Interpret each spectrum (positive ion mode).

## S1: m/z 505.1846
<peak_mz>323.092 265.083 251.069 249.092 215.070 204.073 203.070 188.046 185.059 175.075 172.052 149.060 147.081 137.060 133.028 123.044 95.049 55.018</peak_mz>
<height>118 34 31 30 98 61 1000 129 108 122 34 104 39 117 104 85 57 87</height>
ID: By mass alone: 137.060 C8H9O2+, 123.044 C7H7O2+, 95.049 C6H7O+, 55.018 C3H3O+. Eluted at 3.3 min.

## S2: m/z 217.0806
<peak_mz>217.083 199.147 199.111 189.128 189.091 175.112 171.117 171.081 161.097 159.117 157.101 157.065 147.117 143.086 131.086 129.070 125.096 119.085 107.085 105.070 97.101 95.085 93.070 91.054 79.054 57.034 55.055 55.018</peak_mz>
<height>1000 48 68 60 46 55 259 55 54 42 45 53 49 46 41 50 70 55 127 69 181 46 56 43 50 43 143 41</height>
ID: By mass alone: 157.101 C12H13+, 131.086 C10H11+, 129.070 C10H9+, 105.070 C8H9+, 91.054 C7H7+, 79.054 C6H7+, 57.034 C3H5O+, 55.055 C4H7+, 55.018 C3H3O+. Often a marker: 91.054 (benzyl or tropylium); isomers are possible. Eluted at 3.5 min.

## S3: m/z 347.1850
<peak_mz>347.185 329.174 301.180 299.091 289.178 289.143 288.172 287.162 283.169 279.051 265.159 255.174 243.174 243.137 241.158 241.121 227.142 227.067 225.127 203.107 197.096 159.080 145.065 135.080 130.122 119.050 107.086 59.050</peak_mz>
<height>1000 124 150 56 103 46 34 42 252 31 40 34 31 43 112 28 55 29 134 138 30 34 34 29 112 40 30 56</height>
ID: Likely formula C20H26O5 ([M+H]+, ion C20H27O5+). Eluted at 3.4 min.
Assigned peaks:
  59.050 C3H7O+
  107.086 C8H11+
  119.050 C8H7O+
  135.080 C9H11O+
  145.065 C10H9O+
  159.080 C11H11O+
  197.096 C14H13O+
  203.107 C13H15O2+
  225.127 C16H17O+
  241.121 C16H17O2+
  241.158 C17H21O+
  243.174 C17H23O+
  255.174 C18H23O+
  265.159 C19H21O+
  283.169 C19H23O2+
  288.172 C18H24O3+•
  289.143 C17H21O4+
  301.180 C19H25O3+
  329.174 C20H25O4+
  347.185 C20H27O5+ (precursor)

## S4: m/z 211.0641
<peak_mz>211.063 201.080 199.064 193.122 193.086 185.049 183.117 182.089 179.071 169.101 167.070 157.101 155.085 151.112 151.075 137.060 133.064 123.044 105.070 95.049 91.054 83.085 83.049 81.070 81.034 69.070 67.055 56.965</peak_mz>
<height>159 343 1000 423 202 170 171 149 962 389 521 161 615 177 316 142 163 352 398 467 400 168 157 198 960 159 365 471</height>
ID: By mass alone: 105.070 C8H9+, 95.049 C6H7O+, 91.054 C7H7+, 83.085 C6H11+, 83.049 C5H7O+, 81.070 C6H9+, 81.034 C5H5O+, 69.070 C5H9+, 67.055 C5H7+. Often a marker: 91.054 (benzyl or tropylium); isomers are possible. Eluted at 3.5 min.

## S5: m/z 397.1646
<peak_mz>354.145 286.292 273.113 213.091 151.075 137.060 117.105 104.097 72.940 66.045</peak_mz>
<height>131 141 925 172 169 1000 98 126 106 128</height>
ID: Ion formula probably C23H25O6+. Eluted at 3.2 min.

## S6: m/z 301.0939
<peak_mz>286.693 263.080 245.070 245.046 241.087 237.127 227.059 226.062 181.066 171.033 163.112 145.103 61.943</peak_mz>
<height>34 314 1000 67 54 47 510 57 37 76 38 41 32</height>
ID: Likely metal adduct ion. Eluted at 3.2 min.

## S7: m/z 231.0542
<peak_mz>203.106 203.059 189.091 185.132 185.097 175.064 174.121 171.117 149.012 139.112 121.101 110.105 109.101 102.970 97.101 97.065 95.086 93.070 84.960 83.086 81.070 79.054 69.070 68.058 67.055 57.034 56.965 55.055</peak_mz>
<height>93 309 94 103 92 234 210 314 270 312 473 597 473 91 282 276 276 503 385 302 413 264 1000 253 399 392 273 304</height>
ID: Mass differences fit CO to 203.059. By mass alone: 97.065 C6H9O+, 95.086 C7H11+, 93.070 C7H9+, 83.086 C6H11+, 81.070 C6H9+, 79.054 C6H7+, 69.070 C5H9+, 67.055 C5H7+, 57.034 C3H5O+, 55.055 C4H7+. Eluted at 3.2 min.

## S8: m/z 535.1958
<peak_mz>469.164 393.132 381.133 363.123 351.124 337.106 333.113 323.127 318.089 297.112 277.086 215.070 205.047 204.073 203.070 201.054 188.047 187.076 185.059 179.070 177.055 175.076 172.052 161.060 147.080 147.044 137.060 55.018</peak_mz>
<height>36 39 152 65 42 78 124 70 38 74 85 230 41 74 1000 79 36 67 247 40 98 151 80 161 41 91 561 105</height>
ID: Ion formula probably C30H31O9+. Eluted at 3.3 min.
Candidates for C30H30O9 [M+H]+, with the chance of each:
  COc1cc(C2Oc3c(OC)cc(C4Oc5c(OC)cc(C=CC=O)cc5C4CO)cc3C2CO)ccc1O: 0.20
  other: 0.80
Assigned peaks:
  55.018 C3H3O+
  137.060 C8H9O2+
  147.044 C9H7O2+
  147.080 C10H11O+
  161.060 C10H9O2+
  175.076 C11H11O2+
  177.055 C10H9O3+
  179.070 C10H11O3+
  185.059 C12H9O2+
  187.076 C12H11O2+
  201.054 C12H9O3+
  203.070 C12H11O3+
  215.070 C13H11O3+
  277.086 C18H13O3+
  297.112 C18H17O4+
  323.127 C20H19O4+
  351.124 C21H19O5+
  363.123 C22H19O5+
  381.133 C22H21O6+

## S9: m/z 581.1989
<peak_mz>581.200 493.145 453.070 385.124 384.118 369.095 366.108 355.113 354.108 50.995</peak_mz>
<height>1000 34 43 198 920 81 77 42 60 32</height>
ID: Ion formula probably C29H34NaO11+. Eluted at 3.4 min.
Candidates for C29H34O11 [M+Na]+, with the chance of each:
  CC=C(C)C(=O)OC1c2cc(OC)c(OC)c(O)c2-c2c(cc3c(c2OC)OCO3)C(OC(C)=O)C(C)C1(C)O: 0.12
  Schisantherin G, CC=C(C)C(=O)OC1c2cc(OC)c(OC)c(OC)c2-c2c(cc3c(c2O)OCO3)C(OC(C)=O)C(C)C1(C)O: 0.03
  other: 0.85
Assigned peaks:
  369.095 C18H18NaO7+
  384.118 C19H21NaO7+•
  581.200 C29H34NaO11+ (precursor)

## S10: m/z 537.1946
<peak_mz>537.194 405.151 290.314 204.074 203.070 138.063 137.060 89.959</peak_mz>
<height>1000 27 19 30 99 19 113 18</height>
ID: Mass differences fit C5H8O4 to 405.151. By mass alone: 137.060 C8H9O2+. Eluted at 3.3 min.

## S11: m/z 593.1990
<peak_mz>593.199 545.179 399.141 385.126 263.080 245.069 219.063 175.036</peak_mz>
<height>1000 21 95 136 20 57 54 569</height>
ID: Likely formula C30H34O11 ([M+Na]+, ion C30H34NaO11+). Eluted at 3.3 min.
Assigned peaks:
  175.036 C8H8NaO3+
  219.063 C10H12NaO4+
  385.126 C19H22NaO7+
  399.141 C20H24NaO7+
  593.199 C30H34NaO11+ (precursor)

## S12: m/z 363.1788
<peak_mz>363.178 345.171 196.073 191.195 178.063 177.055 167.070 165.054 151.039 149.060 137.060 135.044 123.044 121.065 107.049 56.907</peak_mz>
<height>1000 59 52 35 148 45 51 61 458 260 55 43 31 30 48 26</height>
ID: Formula candidates: C20H27O6+ (score 0.84, explains 80%). Top candidate: [M+H]+ of C20H26O6. Assuming C20H27O6+: assigned ions: 177.055 C10H9O3+, 167.070 C9H11O3+, 165.054 C9H9O3+, 151.039 C8H7O3+, 149.060 C9H9O2+, 137.060 C8H9O2+, 135.044 C8H7O2+, 123.044 C7H7O2+, 121.065 C8H9O+, 107.049 C7H7O+. Eluted at 3.2 min.

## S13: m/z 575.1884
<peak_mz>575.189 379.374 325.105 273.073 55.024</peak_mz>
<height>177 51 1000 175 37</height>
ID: Ion formula probably C30H32NaO10+. Eluted at 3.4 min.
Assigned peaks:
  273.073 C13H14NaO5+
  325.105 C17H18NaO5+
  575.189 C30H32NaO10+ (precursor)

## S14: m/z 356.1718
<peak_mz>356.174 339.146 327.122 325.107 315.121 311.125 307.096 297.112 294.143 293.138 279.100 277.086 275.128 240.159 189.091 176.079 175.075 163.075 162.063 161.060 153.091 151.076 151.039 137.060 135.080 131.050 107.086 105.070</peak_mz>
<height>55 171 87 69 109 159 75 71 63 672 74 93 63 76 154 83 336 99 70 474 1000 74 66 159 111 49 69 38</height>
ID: Likely formula C17H22O7 ([M+NH4]+, ion C17H26NO7+). Eluted at 3.6 min.
Assigned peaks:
  107.086 C8H11+
  131.050 C9H7O+
  135.080 C9H11O+
  137.060 C8H9O2+
  151.039 C8H7O3+
  151.076 C9H11O2+
  153.091 C9H13O2+
  161.060 C10H9O2+
  163.075 C10H11O2+
  175.075 C11H11O2+
  189.091 C12H13O2+
  240.159 C13H22NO3+
  275.128 C16H19O4+
  293.138 C16H21O5+
  356.174 C17H26NO7+ (precursor)

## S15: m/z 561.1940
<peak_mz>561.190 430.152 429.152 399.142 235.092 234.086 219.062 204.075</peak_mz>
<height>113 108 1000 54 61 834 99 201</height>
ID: Likely formula C26H34O12 ([M+Na]+, ion C26H34NaO12+). Eluted at 3.3 min.
Candidates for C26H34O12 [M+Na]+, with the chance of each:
  C=C1CC(OC(=O)C(C)(O)C(C)=O)C2C(=C)C(=O)OC2C2C(=C)C(OC3OC(CO)C(O)C(O)C3O)CC12: 0.31
  other: 0.69
Assigned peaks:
  204.075 C10H13NaO3+•
  219.062 C10H12NaO4+
  234.086 C11H15NaO4+•
  399.142 C20H24NaO7+
  429.152 C21H26NaO8+
  561.190 C26H34NaO12+ (precursor)

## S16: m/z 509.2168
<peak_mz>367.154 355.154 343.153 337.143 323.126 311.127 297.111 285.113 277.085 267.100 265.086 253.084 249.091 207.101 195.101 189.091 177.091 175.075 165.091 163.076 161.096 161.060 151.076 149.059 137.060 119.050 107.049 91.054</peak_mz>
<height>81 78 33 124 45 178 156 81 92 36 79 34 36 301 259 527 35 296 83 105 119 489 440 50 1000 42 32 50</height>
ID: Likely formula C29H32O8 ([M+H]+, ion C29H33O8+). Eluted at 3.6 min.
Assigned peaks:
  91.054 C7H7+
  119.050 C8H7O+
  137.060 C8H9O2+
  149.059 C9H9O2+
  151.076 C9H11O2+
  161.060 C10H9O2+
  161.096 C11H13O+
  163.076 C10H11O2+
  165.091 C10H13O2+
  175.075 C11H11O2+
  189.091 C12H13O2+
  195.101 C11H15O3+
  207.101 C12H15O3+
  265.086 C17H13O3+
  277.085 C18H13O3+
  285.113 C17H17O4+
  297.111 C18H17O4+
  311.127 C19H19O4+
  337.143 C21H21O4+
  355.154 C21H23O5+
  367.154 C22H23O5+

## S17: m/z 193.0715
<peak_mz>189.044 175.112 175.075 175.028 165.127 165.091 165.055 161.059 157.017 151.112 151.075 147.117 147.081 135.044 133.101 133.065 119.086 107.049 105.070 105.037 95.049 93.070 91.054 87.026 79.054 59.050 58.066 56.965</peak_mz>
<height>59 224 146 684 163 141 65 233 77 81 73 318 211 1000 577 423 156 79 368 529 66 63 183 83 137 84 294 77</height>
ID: By mass alone: 151.075 C9H11O2+, 119.086 C9H11+, 59.050 C3H7O+, 58.066 C3H8N+. Eluted at 3.2 min.

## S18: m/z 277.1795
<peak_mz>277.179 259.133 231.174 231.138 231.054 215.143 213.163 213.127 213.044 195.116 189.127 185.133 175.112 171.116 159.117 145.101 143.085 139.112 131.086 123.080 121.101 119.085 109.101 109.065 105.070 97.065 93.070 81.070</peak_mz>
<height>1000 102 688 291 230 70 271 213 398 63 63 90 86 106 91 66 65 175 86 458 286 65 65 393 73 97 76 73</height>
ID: Tentatively 13-Keto-8(14)-Podocarpen-18-oic acid, CC1(C(=O)O)CCCC2(C)C3CCC(=O)C=C3CCC12 (C17H24O3, [M+H]+). Eluted at 3.5 min.
Candidates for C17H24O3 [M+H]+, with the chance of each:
  13-Keto-8(14)-Podocarpen-18-oic acid, CC1(C(=O)O)CCCC2(C)C3CCC(=O)C=C3CCC12: 0.56
  CC1(C(=O)O)CCC2C(CCC3=CC(=O)CCC32C)C1: 0.04
  CC(C)=C1CC(C)(C(=O)O)C23CCCC12CC(=O)CC3: 0.03
  other: 0.37
Assigned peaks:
  81.070 C6H9+
  93.070 C7H9+
  97.065 C6H9O+
  105.070 C8H9+
  109.065 C7H9O+
  109.101 C8H13+
  119.085 C9H11+
  121.101 C9H13+
  123.080 C8H11O+
  131.086 C10H11+
  139.112 C9H15O+
  143.085 C11H11+
  145.101 C11H13+
  159.117 C12H15+
  171.116 C13H15+
  175.112 C12H15O+
  185.133 C14H17+
  189.127 C13H17O+
  195.116 C15H15+
  213.127 C15H17O+
  213.163 C16H21+
  215.143 C15H19O+
  231.138 C15H19O2+
  231.174 C16H23O+
  277.179 C17H25O3+ (precursor)

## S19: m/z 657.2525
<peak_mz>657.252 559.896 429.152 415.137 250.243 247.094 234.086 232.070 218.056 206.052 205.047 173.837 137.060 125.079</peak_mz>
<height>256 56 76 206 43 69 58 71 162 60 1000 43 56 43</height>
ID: Likely formula C32H42O13 ([M+Na]+, ion C32H42NaO13+). Eluted at 3.6 min.
Candidates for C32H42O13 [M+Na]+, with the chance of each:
  COc1cc(C(O)C(CO)Oc2c(OC)cc(C(O)C(CO)Oc3c(OC)cc(CCCO)cc3OC)cc2OC)ccc1O (in silico): 0.13
  other: 0.87
Assigned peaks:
  137.060 C8H9O2+
  205.047 C9H10NaO4+
  247.094 C12H16NaO4+
  415.137 C20H24NaO8+
  429.152 C21H26NaO8+
  657.252 C32H42NaO13+ (precursor)

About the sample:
Source given for the study: C57BL/6N
Mass spectrometer: Q Exactive
Preparation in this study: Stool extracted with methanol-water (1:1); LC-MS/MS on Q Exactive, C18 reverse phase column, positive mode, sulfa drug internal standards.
Latitude and longitude as deposited: 42.06 N, 87.67 W
Extract: methanol-water (1:1)
Method: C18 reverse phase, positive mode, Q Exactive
Material: rodent bedding
Time: surgery
Title: ONR Primary - Stool
